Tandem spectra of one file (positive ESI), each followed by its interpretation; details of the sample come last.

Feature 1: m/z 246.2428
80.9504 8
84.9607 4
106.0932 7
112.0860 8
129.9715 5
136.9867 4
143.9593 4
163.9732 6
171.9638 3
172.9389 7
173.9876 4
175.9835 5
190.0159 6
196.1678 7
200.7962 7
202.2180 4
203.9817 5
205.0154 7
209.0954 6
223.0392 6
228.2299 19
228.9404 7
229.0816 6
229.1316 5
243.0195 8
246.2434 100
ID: Tentative composition C14H32NO2+. RT 4.9 min.

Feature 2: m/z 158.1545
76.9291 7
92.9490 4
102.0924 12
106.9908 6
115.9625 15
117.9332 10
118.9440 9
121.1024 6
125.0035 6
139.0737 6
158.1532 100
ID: Tentative composition C9H20NO+. A better scan would help confirm this. RT 5.4 min.

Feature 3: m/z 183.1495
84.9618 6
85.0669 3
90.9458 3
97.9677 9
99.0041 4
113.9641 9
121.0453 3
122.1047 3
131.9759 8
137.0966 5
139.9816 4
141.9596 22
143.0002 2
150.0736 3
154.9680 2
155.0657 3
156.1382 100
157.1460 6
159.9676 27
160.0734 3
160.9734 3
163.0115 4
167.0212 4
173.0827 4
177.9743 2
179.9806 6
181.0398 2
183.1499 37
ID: Ion C10H19N2O+, likely [M+H]+ of C10H18N2O; structure open. Confidence 0.88. RT 3.8 min.
Fragment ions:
137.0966 C9H13O+ (loss of CH6N2)
156.1382 C9H18NO+ (loss of HCN)
183.1499 C10H19N2O+ (precursor)

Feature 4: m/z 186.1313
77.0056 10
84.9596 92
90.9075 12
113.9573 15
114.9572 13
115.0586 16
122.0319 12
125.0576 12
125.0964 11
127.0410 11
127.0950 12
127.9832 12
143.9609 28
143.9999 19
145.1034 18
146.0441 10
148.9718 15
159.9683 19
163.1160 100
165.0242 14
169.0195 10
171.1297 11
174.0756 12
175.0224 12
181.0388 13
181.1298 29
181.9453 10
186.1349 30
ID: No confident formula. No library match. RT 4.7 min.

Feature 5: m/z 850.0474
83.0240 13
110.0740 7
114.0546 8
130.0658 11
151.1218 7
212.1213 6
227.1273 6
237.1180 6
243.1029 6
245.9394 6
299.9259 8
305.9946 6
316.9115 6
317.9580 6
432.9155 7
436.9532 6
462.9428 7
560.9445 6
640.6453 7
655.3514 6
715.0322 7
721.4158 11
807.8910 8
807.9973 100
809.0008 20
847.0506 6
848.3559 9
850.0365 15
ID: Losses from the precursor: C3H6 to 807.9973. No confident formula. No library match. RT 5.5 min.

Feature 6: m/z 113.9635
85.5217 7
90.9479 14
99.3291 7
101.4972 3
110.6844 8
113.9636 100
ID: Likely iron adduct ion: FeC2H4NO+. A better scan would help confirm this. Confidence 0.94. RT 4.6 min.

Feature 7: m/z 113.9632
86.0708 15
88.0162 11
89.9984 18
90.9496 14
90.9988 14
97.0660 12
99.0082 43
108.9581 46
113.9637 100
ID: Likely inorganic or metal-containing ion. A better scan would help confirm this. Confidence 0.78. RT 5.2 min.

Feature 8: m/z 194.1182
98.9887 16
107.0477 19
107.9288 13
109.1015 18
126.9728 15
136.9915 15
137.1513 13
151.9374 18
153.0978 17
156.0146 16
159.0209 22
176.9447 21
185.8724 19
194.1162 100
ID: Tentative composition C11H16NO2+. A better scan would help confirm this. RT 4.3 min.

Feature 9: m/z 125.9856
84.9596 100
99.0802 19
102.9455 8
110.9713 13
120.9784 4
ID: Likely inorganic or metal-containing ion. Confidence 0.65. RT 5.1 min.

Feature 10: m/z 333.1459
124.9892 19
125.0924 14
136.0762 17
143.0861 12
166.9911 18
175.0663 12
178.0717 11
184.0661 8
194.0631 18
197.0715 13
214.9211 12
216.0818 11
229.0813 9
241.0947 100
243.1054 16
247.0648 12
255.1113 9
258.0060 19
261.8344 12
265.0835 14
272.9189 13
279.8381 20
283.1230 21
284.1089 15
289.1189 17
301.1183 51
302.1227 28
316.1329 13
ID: Composition C17H21N2O5+; not identified further. A better scan would help confirm this. RT 4.1 min.

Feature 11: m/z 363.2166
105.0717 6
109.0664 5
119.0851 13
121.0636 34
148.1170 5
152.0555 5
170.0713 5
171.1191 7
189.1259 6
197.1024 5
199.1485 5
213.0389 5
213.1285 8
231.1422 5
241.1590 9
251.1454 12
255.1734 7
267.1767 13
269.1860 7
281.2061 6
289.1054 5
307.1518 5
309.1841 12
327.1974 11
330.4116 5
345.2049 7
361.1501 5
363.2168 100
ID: Composition C21H31O5+; not identified further. RT 4.4 min.

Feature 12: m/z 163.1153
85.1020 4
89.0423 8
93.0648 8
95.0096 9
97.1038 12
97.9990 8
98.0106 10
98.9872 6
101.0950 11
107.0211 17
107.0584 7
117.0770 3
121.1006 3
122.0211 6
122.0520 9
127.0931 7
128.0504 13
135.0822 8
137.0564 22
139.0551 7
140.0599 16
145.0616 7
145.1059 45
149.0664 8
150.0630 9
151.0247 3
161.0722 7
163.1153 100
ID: Tentative composition C8H19OS+. A better scan would help confirm this. RT 4.8 min.

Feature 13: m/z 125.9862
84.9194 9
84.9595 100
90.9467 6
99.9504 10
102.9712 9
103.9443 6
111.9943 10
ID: Likely calcium adduct ion: CaC3H4NO2+. Confidence 0.65. RT 4.5 min.

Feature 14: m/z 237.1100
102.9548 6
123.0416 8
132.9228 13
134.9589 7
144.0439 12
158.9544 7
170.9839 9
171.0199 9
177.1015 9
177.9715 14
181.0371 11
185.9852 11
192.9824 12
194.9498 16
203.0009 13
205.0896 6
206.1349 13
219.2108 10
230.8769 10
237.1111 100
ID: Tentative composition C11H18NaO4+. This ion alone may not settle the call. Some main peaks are unassigned, so the spectrum may be mixed. RT 4.2 min.

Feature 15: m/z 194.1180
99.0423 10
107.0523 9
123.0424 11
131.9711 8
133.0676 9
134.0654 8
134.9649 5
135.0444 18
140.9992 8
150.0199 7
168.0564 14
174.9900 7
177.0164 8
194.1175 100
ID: Tentative composition C11H16NO2+. RT 4.9 min.

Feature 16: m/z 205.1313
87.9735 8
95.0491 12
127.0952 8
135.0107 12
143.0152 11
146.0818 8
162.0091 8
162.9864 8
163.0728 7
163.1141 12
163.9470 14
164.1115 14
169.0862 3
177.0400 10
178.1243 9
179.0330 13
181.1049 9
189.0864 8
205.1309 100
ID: Composition C10H18N2NaO+; not identified further. A better scan would help confirm this. RT 3.8 min.

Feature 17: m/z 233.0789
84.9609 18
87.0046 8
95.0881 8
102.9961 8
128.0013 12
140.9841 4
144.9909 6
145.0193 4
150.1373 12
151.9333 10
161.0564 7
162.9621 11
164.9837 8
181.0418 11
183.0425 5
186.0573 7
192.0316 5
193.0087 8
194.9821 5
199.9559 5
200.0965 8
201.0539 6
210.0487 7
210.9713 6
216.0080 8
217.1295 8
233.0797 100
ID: Tentative composition C11H14NaO4+. This ion alone may not settle the call. RT 3.9 min.

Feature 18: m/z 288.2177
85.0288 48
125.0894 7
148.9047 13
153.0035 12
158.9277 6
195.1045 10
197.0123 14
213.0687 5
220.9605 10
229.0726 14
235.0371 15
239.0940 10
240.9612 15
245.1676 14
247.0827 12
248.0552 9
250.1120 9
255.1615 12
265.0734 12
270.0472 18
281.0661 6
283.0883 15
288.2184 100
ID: Tentative composition C15H30NO4+. Some main peaks are unassigned, so the spectrum may be mixed. RT 4.4 min.

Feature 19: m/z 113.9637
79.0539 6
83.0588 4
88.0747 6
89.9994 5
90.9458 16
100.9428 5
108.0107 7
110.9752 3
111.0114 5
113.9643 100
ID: Likely inorganic or metal-containing ion. A better scan would help confirm this. Confidence 0.78. RT 4.6 min.

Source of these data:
Species: Homo sapiens
Mass spectrometer: maXis 4G
Preparation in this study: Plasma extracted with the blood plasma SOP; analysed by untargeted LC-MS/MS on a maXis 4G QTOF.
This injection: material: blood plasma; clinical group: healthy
Project: Nobel twin study blood plasma
